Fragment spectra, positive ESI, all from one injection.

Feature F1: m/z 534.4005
{"msms": [[279.2313, 100, "C18H31O2+"], [280.2346, 22], [95.0855, 15, "C7H11+"], [81.0700, 13, "C6H9+"], [89.0597, 11], [217.1952, 8, "C16H25+"], [121.1011, 8], [109.1011, 7, "C8H13+"], [133.0873, 7], [135.1167, 7], [99.0439, 4, "C5H7O2+"], [93.0698, 4], [137.1323, 4], [123.1167, 3]]}
ID: Ion formula probably C28H56NO8+. Another ion of the same compound would help confirm this. Estimated probability 0.84. RT 6.7 min.

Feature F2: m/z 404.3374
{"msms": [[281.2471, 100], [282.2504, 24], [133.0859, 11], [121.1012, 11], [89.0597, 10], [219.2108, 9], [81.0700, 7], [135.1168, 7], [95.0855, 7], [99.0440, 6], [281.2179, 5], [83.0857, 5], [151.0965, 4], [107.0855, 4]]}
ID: Ion formula probably C22H46NO5+. Another ion of the same compound would help confirm this. Some main peaks are unassigned, so the spectrum may be mixed. RT 7.3 min.

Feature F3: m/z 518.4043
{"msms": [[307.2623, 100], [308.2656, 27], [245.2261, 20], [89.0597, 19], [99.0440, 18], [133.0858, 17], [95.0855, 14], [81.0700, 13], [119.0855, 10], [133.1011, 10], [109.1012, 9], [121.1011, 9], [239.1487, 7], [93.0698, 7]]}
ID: C28H56NO7+; most likely C28H52O7 as [M+NH4]+. No structure assigned. RT 7.5 min.

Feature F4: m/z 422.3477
{"msms": [[255.2316, 100], [313.2729, 53, "C19H37O3+ loss of C3H11NO3"], [387.3104, 41, "C22H43O5+ loss of H2O + NH3"], [256.2350, 22], [95.0855, 19, "C7H11+"], [75.0443, 18, "C3H7O2+"], [89.0597, 16], [131.0703, 15, "C6H11O3+"], [239.2368, 14], [314.2762, 13], [388.3140, 12], [109.1011, 12, "C8H13+"], [81.0700, 12, "C6H9+"], [85.1012, 9, "C6H13+"]]}
ID: Ion formula probably C22H48NO6+. Estimated probability 0.58. RT 6.9 min.

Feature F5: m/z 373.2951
{"msms": [[267.2314, 100, "C17H31O2+ loss of C4H10O3"], [268.2347, 23], [89.0581, 14], [121.0994, 13], [133.0858, 12], [99.0424, 11], [205.1951, 10, "C15H25+ loss of C6H16O5"], [81.0685, 9], [135.1166, 8], [95.0839, 8], [109.0995, 7], [83.0841, 6], [123.1150, 5], [107.0838, 5]]}
ID: Ion formula probably C21H41O5+. Another ion of the same compound would help confirm this. Estimated probability 0.78. RT 7.0 min.

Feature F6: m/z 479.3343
{"msms": [[269.2470, 100, "C17H33O2+"], [479.3339, 66, "C26H48NaO6+ (precursor)"], [270.2502, 10]]}
ID: C26H48NaO6+; most likely C26H48O6 as [M+Na]+. No structure assigned. Class: Fatty Acyls. Another ion of the same compound would help confirm this. Estimated probability 0.85. RT 7.4 min.

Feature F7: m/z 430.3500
{"msms": [[307.2625, 100, "C20H35O2+ loss of C2H14NNaO3"], [174.1489, 66, "C9H20NO2+"], [297.2782, 48, "C19H37O2+ loss of C3H12NNaO3"], [119.0855, 32, "C9H11+"], [188.1281, 31, "C9H18NO3+"], [95.0855, 27, "C7H11+"], [308.2658, 26], [81.0700, 25, "C6H9+"], [156.1384, 22, "C9H18NO+"], [98.0964, 17, "C6H12N+"], [109.1012, 16, "C8H13+"], [281.2471, 16], [298.2815, 12], [135.0804, 11, "C9H11O+"]]}
ID: Ion formula probably C22H49NNaO5+. Another ion of the same compound would help confirm this. Estimated probability 0.89. RT 7.4 min.

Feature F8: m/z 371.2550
{"msms": [[371.2553, 100, "C22H36NaO3+ (precursor)"], [267.2314, 46, "C17H31O2+ loss of C5H5NaO"], [159.1169, 9, "C12H15+"], [157.1012, 8, "C12H13+"], [133.0647, 7, "C9H9O+"], [89.0597, 6], [81.0700, 6, "C6H9+"], [95.0855, 6, "C7H11+"], [123.1167, 5], [109.1011, 5, "C8H13+"], [121.1011, 5], [133.0857, 5], [83.0856, 4, "C6H11+"], [141.1273, 4, "C9H17O+"]]}
ID: C22H36NaO3+; most likely C22H36O3 as [M+Na]+. No structure assigned. Another ion of the same compound would help confirm this. Estimated probability 0.71. RT 6.9 min.

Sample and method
The study covers: Homo sapiens, Propionibacterium acnes
Acquired on: Q Exactive
Preparation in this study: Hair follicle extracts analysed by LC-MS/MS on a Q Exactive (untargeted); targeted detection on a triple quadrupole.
Dataset: hair follicles propimycin detection
MassIVE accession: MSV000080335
